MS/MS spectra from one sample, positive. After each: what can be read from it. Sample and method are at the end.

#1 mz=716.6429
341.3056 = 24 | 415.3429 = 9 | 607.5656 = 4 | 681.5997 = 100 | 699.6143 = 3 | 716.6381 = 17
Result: [M+NH4]+ of C42H82O7; a weak lead is CCCCCCCCCCCCCCCCCC(=O)OCC(O)COCC(CO)OC(=O)CCCCCCCCCCCCCCCCC or something close to it. Likely class: Glycerolipids. tR 8.2 min.
Fragment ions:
- 716.6381 = precursor
- 681.5997 = C42H81O6+ (loss of H2O + NH3)
- 607.5656 = C39H75O4+
- 415.3429 = C24H47O5+
- 341.3056 = C21H41O3+
Candidates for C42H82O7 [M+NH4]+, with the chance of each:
- CCCCCCCCCCCCCCCCCC(=O)OCC(O)COCC(O)COC(=O)CCCCCCCCCCCCCCCCC, p=0.12
- CCCCCCCCCCCCCCCCCC(=O)OCC(COCC(O)CO)OC(=O)CCCCCCCCCCCCCCCCC, p=0.07
- CCCCCCCCCCCCCCCCCC(=O)OC(CO)COCC(CO)OC(=O)CCCCCCCCCCCCCCCCC, p=0.06
- CCCCCCCCCCCCCCCCCC(=O)OCC(O)COCC(CO)OC(=O)CCCCCCCCCCCCCCCCC, p=0.04
- CCCCCCCCCCCCCCCCCC(=O)OCC(COC(=O)CCCCCCCCCCCCCCCCC)OCC(O)CO (in silico), p=0.03
- not listed, p=0.68

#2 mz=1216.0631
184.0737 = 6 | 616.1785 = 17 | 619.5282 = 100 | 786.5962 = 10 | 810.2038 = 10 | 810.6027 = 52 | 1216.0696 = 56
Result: Best ion formula, uncertain: C74H144NaO10+. Another ion of the same compound would help confirm this. Much of the strong signal is not assigned to this ion. tR 8.4 min.

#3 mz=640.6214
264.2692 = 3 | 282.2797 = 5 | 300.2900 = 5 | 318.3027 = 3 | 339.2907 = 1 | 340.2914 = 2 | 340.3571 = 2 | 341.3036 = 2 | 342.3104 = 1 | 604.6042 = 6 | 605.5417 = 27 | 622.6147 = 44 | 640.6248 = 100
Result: A weak lead: Cer 40:0;O3, C40H81NO4, [M+H]+. tR 8.2 min.
Fragment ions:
- 640.6248 = precursor
- 622.6147 = C40H80NO3+ (loss of H2O)
- 604.6042 = C40H78NO2+ (loss of 2 H2O)
- 341.3036 = C21H41O3+
- 340.3571 = C22H46NO+
- 318.3027 = C18H40NO3+
- 300.2900 = C18H38NO2+
- 282.2797 = C18H36NO+
- 264.2692 = C18H34N+

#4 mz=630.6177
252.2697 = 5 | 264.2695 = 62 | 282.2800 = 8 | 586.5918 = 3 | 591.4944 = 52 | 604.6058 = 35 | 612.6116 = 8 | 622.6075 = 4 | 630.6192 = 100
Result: Best ion formula, uncertain: C42H80NO2+. Likely class: Sphingolipids. tR 7.9 min.
Fragment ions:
- 630.6192 = precursor
- 612.6116 = C42H78NO+ (loss of H2O)
- 604.6058 = C40H78NO2+ (loss of C2H2)
- 586.5918 = C40H76NO+ (loss of C2H4O)
- 282.2800 = C18H36NO+
- 264.2695 = C18H34N+
- 252.2697 = C17H34N+

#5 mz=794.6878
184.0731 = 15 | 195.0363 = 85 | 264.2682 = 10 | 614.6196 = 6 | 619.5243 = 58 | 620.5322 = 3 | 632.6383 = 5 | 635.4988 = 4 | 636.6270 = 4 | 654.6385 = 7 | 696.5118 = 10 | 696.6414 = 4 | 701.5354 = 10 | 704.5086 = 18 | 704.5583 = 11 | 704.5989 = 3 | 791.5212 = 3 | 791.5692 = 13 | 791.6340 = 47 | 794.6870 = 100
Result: Best ion formula, uncertain: C48H92NO7+. A better scan would help confirm this. tR 8.4 min.

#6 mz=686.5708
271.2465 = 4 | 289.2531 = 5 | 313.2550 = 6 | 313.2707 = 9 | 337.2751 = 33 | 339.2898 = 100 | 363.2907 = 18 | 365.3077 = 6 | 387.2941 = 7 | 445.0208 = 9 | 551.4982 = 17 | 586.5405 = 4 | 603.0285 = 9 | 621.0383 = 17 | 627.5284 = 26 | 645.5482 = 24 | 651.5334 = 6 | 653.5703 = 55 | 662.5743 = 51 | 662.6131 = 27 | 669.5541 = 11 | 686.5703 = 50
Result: Best ion formula, uncertain: C43H76NO5+. tR 7.9 min.

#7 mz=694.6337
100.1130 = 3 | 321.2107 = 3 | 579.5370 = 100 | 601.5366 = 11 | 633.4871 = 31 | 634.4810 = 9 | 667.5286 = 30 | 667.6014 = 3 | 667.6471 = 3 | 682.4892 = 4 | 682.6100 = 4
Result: Best ion formula, uncertain: C43H84NO5+. Another ion of the same compound would help confirm this. tR 8.0 min.
Fragment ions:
- 579.5370 = C37H71O4+

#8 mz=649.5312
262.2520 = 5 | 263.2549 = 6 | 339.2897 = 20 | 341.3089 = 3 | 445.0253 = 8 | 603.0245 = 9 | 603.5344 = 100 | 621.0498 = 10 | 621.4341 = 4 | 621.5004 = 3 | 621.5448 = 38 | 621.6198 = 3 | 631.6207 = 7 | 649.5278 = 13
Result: Best ion formula, uncertain: C40H74O4P+. tR 8.1 min.

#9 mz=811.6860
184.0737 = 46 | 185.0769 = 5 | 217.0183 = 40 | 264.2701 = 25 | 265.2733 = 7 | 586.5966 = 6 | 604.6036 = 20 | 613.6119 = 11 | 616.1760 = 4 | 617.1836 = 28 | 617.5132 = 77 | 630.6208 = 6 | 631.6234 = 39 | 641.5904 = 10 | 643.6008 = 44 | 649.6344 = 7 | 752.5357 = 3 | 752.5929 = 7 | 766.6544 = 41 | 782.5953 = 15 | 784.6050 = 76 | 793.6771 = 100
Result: Precursor loses H2O to 793.6771, C6H12O6 to 631.6234. tR 7.9 min.

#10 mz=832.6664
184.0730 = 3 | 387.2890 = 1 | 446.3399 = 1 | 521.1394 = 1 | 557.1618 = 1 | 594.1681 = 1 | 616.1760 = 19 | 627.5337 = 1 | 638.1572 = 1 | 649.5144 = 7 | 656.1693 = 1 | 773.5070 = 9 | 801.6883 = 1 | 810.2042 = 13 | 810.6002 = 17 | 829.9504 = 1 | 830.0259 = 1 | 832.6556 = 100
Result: Best ion formula, uncertain: C48H91NNaO8+. Another ion of the same compound would help confirm this. tR 7.9 min.

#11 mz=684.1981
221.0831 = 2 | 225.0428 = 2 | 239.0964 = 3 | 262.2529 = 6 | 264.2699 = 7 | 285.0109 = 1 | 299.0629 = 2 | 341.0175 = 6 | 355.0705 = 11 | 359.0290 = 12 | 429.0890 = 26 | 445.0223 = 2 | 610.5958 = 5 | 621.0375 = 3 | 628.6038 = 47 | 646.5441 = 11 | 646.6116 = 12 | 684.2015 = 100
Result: Likely siloxane background ion. A better scan would help confirm this. tR 8.1 min.

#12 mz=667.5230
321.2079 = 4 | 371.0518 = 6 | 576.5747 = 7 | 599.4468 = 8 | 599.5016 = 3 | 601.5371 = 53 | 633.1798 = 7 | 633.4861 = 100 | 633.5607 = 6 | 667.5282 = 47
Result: Best ion formula, uncertain: C41H72NaO5+. tR 8.0 min.

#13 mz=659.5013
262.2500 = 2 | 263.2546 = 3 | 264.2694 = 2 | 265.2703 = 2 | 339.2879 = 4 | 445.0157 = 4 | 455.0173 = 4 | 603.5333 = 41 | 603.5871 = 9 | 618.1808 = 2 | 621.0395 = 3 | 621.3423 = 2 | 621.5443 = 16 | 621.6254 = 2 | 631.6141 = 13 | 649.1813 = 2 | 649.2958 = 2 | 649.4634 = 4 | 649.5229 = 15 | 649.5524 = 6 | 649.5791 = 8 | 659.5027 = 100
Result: Best ion formula, uncertain: C39H72KO5+. tR 8.1 min.

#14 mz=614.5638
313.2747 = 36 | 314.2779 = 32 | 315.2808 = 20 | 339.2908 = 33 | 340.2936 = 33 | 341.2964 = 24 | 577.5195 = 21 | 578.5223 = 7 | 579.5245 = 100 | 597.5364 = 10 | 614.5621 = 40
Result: Best ion formula, uncertain: C37H74NO5+. The selected precursor is its M+2 isotope peak. tR 7.9 min.

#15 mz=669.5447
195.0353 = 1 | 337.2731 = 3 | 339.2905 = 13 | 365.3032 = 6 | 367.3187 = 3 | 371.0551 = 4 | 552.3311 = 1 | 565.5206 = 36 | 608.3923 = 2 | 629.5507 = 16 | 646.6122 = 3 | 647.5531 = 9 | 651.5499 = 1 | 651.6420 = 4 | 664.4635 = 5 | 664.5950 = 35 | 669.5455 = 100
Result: Best ion formula, uncertain: C41H74NaO5+. tR 8.2 min.
Fragment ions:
- 669.5455 = precursor
- 367.3187 = C21H44NaO3+
- 365.3032 = C21H42NaO3+
- 339.2905 = C21H39O3+

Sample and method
Organism: Mus musculus
Sample: method: QTOF positive mode; material: plasma; time: 10.1 months of age; treatment: Mediterranean diet (maternal)
Study: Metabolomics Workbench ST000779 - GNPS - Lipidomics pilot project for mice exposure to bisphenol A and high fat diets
